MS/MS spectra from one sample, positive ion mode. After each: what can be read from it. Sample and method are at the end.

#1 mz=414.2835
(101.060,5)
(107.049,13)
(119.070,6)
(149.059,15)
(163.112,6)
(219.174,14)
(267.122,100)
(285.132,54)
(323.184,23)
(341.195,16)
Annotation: Composition C22H40NO6+; not identified further. Much of the strong signal is not assigned to this ion. Retention time: 257 s.

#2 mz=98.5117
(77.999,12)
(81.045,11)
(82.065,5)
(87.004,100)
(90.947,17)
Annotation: Not annotated. Retention time: 263 s.

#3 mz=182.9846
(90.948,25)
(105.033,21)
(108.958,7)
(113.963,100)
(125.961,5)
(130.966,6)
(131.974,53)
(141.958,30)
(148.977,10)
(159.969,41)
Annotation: Likely inorganic or metal-containing ion. Retention time: 264 s.

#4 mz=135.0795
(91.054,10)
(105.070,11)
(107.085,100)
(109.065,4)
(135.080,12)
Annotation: Likely formula C9H10O ([M+H]+, ion C9H11O+). Class: Benzene and substituted derivatives. Retention time: 268 s.
Annotated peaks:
- m/z 135.080 C9H11O+ (precursor)
- m/z 109.065 C7H9O+
- m/z 107.085 C8H11+
- m/z 105.070 C8H9+
- m/z 91.054 C7H7+
Candidates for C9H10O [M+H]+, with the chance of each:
- 0.15 3,4-Dimethylbenzaldehyde, Cc1ccc(C=O)cc1C
- 0.07 2,4-Dimethylbenzaldehyde, Cc1ccc(C=O)c(C)c1
- 0.04 3,5-Dimethylbenzaldehyde, Cc1cc(C)cc(C=O)c1
- 0.74 not listed

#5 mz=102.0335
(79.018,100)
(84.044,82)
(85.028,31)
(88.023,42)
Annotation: No confident match or formula. Retention time: 269 s.

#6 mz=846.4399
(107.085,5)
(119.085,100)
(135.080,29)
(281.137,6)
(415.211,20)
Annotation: Ion formula probably C48H64NO12+. Another ion of the same compound would help confirm this. Retention time: 270 s.
Annotated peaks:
- m/z 415.211 C24H31O6+
- m/z 281.137 C15H21O5+
- m/z 135.080 C9H11O+
- m/z 119.085 C9H11+
- m/z 107.085 C8H11+

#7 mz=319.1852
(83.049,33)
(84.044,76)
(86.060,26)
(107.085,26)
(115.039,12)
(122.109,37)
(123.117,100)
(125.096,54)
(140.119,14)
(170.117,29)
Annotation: Ion formula probably C17H28NaO4+. Another ion of the same compound would help confirm this. Retention time: 272 s.
Annotated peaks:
- m/z 125.096 C8H13O+
- m/z 123.117 C9H15+
- m/z 115.039 C5H7O3+
- m/z 107.085 C8H11+
- m/z 83.049 C5H7O+

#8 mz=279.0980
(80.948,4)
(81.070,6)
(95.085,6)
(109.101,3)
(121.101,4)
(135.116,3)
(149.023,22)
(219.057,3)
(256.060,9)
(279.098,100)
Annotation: Small ions: 135.116 C10H15+, 121.101 C9H13+, 109.101 C8H13+, 95.085 C7H11+, 81.070 C6H9+. Retention time: 274 s.

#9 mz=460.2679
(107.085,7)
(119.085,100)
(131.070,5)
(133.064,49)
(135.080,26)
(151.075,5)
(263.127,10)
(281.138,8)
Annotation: Likely formula C26H34O6 ([M+NH4]+, ion C26H38NO6+). A better scan would help confirm this. Retention time: 281 s.
Annotated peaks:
- m/z 281.138 C15H21O5+
- m/z 263.127 C15H19O4+
- m/z 151.075 C9H11O2+
- m/z 135.080 C9H11O+
- m/z 133.064 C9H9O+
- m/z 131.070 C6H11O3+
- m/z 119.085 C9H11+
- m/z 107.085 C8H11+

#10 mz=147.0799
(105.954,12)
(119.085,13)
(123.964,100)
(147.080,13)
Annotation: Ion formula probably C10H11O+. Much of the strong signal is not assigned to this ion. Retention time: 284 s.

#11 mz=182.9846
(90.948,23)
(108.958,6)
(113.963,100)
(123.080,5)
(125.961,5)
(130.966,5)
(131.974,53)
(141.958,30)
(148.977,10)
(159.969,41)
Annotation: Likely inorganic or metal-containing ion. Retention time: 286 s.

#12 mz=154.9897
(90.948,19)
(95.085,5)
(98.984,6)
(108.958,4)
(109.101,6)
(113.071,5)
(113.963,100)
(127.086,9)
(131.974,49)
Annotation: Likely inorganic or metal-containing ion. Retention time: 289 s.

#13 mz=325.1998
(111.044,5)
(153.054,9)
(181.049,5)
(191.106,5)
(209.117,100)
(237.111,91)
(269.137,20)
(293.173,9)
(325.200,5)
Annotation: Likely formula C18H28O5 ([M+H]+, ion C18H29O5+). Retention time: 292 s.
Annotated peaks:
- m/z 325.200 C18H29O5+ (precursor)
- m/z 293.173 C17H25O4+
- m/z 269.137 C14H21O5+
- m/z 237.111 C13H17O4+
- m/z 209.117 C12H17O3+
- m/z 191.106 C12H15O2+
- m/z 181.049 C9H9O4+
- m/z 153.054 C8H9O3+
- m/z 111.044 C6H7O2+

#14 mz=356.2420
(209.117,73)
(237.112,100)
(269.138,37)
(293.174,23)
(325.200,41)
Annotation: Likely formula C19H30O5 ([M+NH4]+, ion C19H34NO5+). A better scan would help confirm this. Retention time: 293 s.
Annotated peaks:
- m/z 325.200 C18H29O5+
- m/z 293.174 C17H25O4+
- m/z 269.138 C14H21O5+
- m/z 209.117 C12H17O3+

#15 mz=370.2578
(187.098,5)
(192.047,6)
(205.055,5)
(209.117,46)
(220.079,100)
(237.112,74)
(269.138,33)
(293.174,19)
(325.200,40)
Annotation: Composition C20H36NO5+; not identified further. A better scan would help confirm this. Retention time: 294 s.

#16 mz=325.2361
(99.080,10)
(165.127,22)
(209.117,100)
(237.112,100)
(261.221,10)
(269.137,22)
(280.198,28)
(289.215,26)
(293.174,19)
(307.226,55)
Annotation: Likely formula C19H32O4 ([M+H]+, ion C19H33O4+). Retention time: 299 s.
Annotated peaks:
- m/z 307.226 C19H31O3+
- m/z 289.215 C19H29O2+
- m/z 261.221 C18H29O+
- m/z 209.117 C12H17O3+
- m/z 165.127 C11H17O+
- m/z 99.080 C6H11O+

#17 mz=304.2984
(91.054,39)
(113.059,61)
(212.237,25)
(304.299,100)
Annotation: Composition C21H38N+; not identified further. Class: Benzene and substituted derivatives. Retention time: 303 s.
Annotated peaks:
- m/z 304.299 C21H38N+ (precursor)
- m/z 212.237 C14H30N+
- m/z 91.054 C7H7+

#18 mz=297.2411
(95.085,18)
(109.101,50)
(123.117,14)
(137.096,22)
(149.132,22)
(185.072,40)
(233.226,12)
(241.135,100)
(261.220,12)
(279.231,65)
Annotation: Likely formula C18H32O3 ([M+H]+, ion C18H33O3+). Retention time: 304 s.
Annotated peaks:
- m/z 279.231 C18H31O2+
- m/z 261.220 C18H29O+
- m/z 233.226 C17H29+
- m/z 149.132 C11H17+
- m/z 137.096 C9H13O+
- m/z 123.117 C9H15+
- m/z 109.101 C8H13+
- m/z 95.085 C7H11+

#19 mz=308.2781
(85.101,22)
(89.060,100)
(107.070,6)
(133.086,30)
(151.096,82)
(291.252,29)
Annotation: Tentatively 2-[2-(2-decoxyethoxy)ethoxy]ethanol, CCCCCCCCCCOCCOCCOCCO or a related isomer (C16H34O4, [M+NH4]+). Class: Organooxygen compounds. Retention time: 308 s.
Annotated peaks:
- m/z 291.252 C16H35O4+
- m/z 151.096 C6H15O4+
- m/z 107.070 C4H11O3+
- m/z 85.101 C6H13+
Candidates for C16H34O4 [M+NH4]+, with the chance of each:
- 0.56 2-[2-(2-decoxyethoxy)ethoxy]ethanol, CCCCCCCCCCOCCOCCOCCO
- 0.11 2-[2-[2-(8-methylnonoxy)ethoxy]ethoxy]ethanol, CC(C)CCCCCCCOCCOCCOCCO
- 0.33 not listed

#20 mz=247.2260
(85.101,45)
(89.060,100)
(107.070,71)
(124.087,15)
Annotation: Tentatively 2-(2-decoxyethoxy)ethanol, CCCCCCCCCCOCCOCCO or a related isomer (C14H30O3, [M+H]+). Class: Organooxygen compounds. Retention time: 308 s.
Annotated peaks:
- m/z 107.070 C4H11O3+
- m/z 85.101 C6H13+
Candidates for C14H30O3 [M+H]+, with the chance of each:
- 0.61 2-(2-decoxyethoxy)ethanol, CCCCCCCCCCOCCOCCO
- 0.05 2-[2-(8-methylnonoxy)ethoxy]ethanol, CC(C)CCCCCCCOCCOCCO
- 0.34 not listed

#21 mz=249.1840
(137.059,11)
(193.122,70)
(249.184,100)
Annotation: Likely 3',5'-Bis(tert-butyl)-4'-hydroxyacetophenone, CC(=O)c1cc(C(C)(C)C)c(O)c(C(C)(C)C)c1 (C16H24O2, [M+H]+). Retention time: 308 s.
Annotated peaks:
- m/z 249.184 C16H25O2+ (precursor)
- m/z 193.122 C12H17O2+
- m/z 137.059 C8H9O2+
Candidates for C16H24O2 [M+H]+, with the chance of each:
- 0.86 3',5'-Bis(tert-butyl)-4'-hydroxyacetophenone, CC(=O)c1cc(C(C)(C)C)c(O)c(C(C)(C)C)c1
- 0.04 1-(3,5-dibutyl-4-hydroxyphenyl)ethanone, CCCCc1cc(C(C)=O)cc(CCCC)c1O
- 0.10 not listed

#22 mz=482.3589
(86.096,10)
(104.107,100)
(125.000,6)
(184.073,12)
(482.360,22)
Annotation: Likely the lipid LPC O-16:0 (C24H52NO6P, [M+H]+). Retention time: 310 s.
Annotated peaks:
- m/z 482.360 C24H53NO6P+ (precursor)
- m/z 184.073 C5H15NO4P+
- m/z 125.000 C2H6O4P+
- m/z 104.107 C5H14NO+
- m/z 86.096 C5H12N+

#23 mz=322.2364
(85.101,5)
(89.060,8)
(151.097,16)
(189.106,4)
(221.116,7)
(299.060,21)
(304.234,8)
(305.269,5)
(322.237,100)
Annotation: Likely siloxane background ion. Retention time: 312 s.

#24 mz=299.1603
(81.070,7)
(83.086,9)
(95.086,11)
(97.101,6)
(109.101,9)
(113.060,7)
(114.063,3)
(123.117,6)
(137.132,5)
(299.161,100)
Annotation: Ion formula probably C17H24NaO3+. Another ion of the same compound would help confirm this. Retention time: 314 s.
Annotated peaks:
- m/z 299.161 C17H24NaO3+ (precursor)
- m/z 137.132 C10H17+
- m/z 123.117 C9H15+
- m/z 113.060 C6H9O2+
- m/z 109.101 C8H13+
- m/z 97.101 C7H13+
- m/z 95.086 C7H11+
- m/z 83.086 C6H11+
- m/z 81.070 C6H9+

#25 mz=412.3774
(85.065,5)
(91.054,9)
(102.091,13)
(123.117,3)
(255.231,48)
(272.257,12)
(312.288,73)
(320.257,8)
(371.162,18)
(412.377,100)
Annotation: Likely formula C25H49NO3 ([M+H]+, ion C25H50NO3+). Class: Fatty Acyls. Retention time: 314 s.
Annotated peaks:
- m/z 412.377 C25H50NO3+ (precursor)
- m/z 312.288 C19H38NO2+
- m/z 272.257 C16H34NO2+
- m/z 255.231 C16H31O2+
- m/z 123.117 C9H15+
- m/z 102.091 C5H12NO+
- m/z 91.054 C7H7+
- m/z 85.065 C5H9O+
Candidates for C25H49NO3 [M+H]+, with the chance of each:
- 0.18 CCCCCCCCCCCCCC(=O)OCCN1C(C)(C)CC(O)CC1(C)C (in silico)
- 0.82 not listed

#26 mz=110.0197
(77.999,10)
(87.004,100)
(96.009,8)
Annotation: Probably not a sample metabolite as such: magnesium adduct ion, MgC2H4N3O+. A better scan would help confirm this. Retention time: 315 s.

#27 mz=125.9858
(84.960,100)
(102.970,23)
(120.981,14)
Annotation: Probably not a sample metabolite as such: calcium adduct ion, CaC3H4NO2+. Retention time: 318 s.

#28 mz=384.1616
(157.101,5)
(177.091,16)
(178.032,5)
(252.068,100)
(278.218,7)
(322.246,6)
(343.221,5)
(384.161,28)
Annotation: Likely formula C22H25NO3S ([M+H]+, ion C22H26NO3S+). Retention time: 322 s.
Annotated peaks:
- m/z 384.161 C22H26NO3S+ (precursor)
- m/z 252.068 C12H14NO3S+
- m/z 178.032 C9H8NOS+
- m/z 177.091 C11H13O2+
- m/z 157.101 C12H13+

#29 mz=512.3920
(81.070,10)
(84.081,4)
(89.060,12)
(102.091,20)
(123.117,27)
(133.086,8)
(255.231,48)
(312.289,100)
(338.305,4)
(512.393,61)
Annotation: Likely formula C29H53NO6 ([M+H]+, ion C29H54NO6+). Retention time: 322 s.
Annotated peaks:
- m/z 512.393 C29H54NO6+ (precursor)
- m/z 338.305 C21H40NO2+
- m/z 312.289 C19H38NO2+
- m/z 255.231 C16H31O2+
- m/z 123.117 C9H15+
- m/z 102.091 C5H12NO+
- m/z 84.081 C5H10N+
- m/z 81.070 C6H9+
Candidates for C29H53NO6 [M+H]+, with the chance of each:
- 0.17 CCCCCCCCCCCCCC(=O)OCCN1C(C)(C)CC(OC(=O)CCC(=O)O)CC1(C)C (in silico)
- 0.83 not listed

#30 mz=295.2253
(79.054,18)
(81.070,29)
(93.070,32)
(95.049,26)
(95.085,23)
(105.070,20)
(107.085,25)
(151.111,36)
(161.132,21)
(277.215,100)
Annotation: Tentatively the lipid FA 18:3;O (C18H30O3, [M+H]+). Retention time: 324 s.
Annotated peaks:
- m/z 277.215 C18H29O2+
- m/z 161.132 C12H17+
- m/z 151.111 C10H15O+
- m/z 107.085 C8H11+
- m/z 105.070 C8H9+
- m/z 95.085 C7H11+
- m/z 95.049 C6H7O+
- m/z 93.070 C7H9+
- m/z 81.070 C6H9+
- m/z 79.054 C6H7+

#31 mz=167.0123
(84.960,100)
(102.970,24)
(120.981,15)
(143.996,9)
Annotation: Likely inorganic or metal-containing ion. Retention time: 326 s.

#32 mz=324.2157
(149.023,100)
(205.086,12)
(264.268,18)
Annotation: Likely formula C18H26O4 ([M+NH4]+, ion C18H30NO4+). Class: Benzene and substituted derivatives. Retention time: 330 s.
Annotated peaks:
- m/z 149.023 C8H5O3+
Candidates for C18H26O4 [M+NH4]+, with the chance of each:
- 0.18 1-O-butyl 2-O-hexyl benzene-1,2-dicarboxylate, CCCCCCOC(=O)c1ccccc1C(=O)OCCCC
- 0.82 not listed

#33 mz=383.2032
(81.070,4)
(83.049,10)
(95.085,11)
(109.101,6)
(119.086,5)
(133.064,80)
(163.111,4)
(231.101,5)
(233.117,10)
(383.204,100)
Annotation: [M+Na]+ of C18H32O7; best candidate, uncertain: Tributyl citrate, CCCCOC(=O)CC(O)(CC(=O)OCCCC)C(=O)OCCCC. Another ion of the same compound would help confirm this. Retention time: 332 s.
Annotated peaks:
- m/z 383.204 C18H32NaO7+ (precursor)
- m/z 163.111 C11H15O+
- m/z 133.064 C9H9O+
- m/z 119.086 C9H11+
- m/z 109.101 C8H13+
- m/z 95.085 C7H11+
- m/z 83.049 C5H7O+
- m/z 81.070 C6H9+

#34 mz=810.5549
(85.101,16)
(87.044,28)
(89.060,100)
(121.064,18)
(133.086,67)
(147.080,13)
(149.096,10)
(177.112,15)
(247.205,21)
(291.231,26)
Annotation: Tentatively CCCCCCCCCc1ccc(OCCOCCOCCOCCOCCOCCOCCOCCOCCOCCOCCOCCOCCO)cc1 or a related isomer (C41H76O14, [M+NH4]+). Retention time: 332 s.
Annotated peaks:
- m/z 291.231 C19H31O2+
- m/z 247.205 C17H27O+
- m/z 177.112 C8H17O4+
- m/z 149.096 C10H13O+
- m/z 147.080 C10H11O+
- m/z 133.086 C6H13O3+
- m/z 121.064 C8H9O+
- m/z 89.060 C4H9O2+
- m/z 87.044 C4H7O2+
- m/z 85.101 C6H13+
Candidates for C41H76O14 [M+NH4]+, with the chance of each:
- 0.23 CCCCCCCCCc1ccc(OCCOCCOCCOCCOCCOCCOCCOCCOCCOCCOCCOCCOCCO)cc1
- 0.05 CCCCCCC(C)(C)c1ccc(OCCOCCOCCOCCOCCOCCOCCOCCOCCOCCOCCOCCOCCO)cc1
- 0.05 CCC(C)CCC(CC)c1ccc(OCCOCCOCCOCCOCCOCCOCCOCCOCCOCCOCCOCCOCCO)cc1
- 0.03 CCCCCC(C)(CC)c1ccc(OCCOCCOCCOCCOCCOCCOCCOCCOCCOCCOCCOCCOCCO)cc1
- 0.64 not listed

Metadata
Source: Homo sapiens
Mass spectrometer: Q Exactive
Preparation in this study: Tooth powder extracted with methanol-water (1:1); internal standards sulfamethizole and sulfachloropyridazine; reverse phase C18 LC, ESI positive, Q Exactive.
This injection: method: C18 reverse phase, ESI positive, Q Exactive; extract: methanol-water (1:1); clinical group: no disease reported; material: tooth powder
Title: phase2 1000 teeth
Repository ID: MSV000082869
